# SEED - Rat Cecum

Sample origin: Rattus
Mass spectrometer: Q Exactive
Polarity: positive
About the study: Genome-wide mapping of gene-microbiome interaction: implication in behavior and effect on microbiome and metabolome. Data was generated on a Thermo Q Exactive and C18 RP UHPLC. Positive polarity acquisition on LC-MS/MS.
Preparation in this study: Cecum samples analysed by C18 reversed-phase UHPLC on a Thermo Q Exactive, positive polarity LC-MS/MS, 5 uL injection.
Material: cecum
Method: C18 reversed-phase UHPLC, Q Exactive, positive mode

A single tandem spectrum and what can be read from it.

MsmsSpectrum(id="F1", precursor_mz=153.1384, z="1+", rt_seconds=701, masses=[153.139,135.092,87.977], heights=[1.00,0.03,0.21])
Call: Ion formula probably C9H17N2+. This scan alone may not settle the call.
